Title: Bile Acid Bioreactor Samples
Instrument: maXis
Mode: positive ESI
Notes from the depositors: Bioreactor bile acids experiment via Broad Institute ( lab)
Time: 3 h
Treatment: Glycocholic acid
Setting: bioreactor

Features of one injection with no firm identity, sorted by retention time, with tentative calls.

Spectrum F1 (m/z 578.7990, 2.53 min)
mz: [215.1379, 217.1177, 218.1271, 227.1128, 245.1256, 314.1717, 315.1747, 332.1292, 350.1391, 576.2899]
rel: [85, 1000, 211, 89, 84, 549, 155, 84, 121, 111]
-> No confident formula. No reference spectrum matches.

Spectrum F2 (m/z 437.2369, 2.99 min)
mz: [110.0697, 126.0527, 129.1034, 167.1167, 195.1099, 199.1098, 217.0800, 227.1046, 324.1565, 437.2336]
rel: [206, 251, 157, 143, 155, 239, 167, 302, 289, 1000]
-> No confident formula. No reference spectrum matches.

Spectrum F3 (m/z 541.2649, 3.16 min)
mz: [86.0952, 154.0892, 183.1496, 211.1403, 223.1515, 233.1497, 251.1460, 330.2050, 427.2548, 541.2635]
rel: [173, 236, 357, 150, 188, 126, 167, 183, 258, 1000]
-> Low-mass fragments fit 86.0952 C5H12N+. No confident formula. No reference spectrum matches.

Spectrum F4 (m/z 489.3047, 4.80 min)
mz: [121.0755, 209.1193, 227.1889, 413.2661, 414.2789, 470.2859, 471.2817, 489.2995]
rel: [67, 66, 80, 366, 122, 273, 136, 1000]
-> Ion formula probably C26H43NNaO6+. The selected precursor is its M+1 isotope peak.

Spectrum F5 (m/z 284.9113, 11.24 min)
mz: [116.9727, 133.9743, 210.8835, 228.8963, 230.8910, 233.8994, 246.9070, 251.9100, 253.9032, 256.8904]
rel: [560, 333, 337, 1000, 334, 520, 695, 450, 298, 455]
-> Likely inorganic or metal-containing ion.
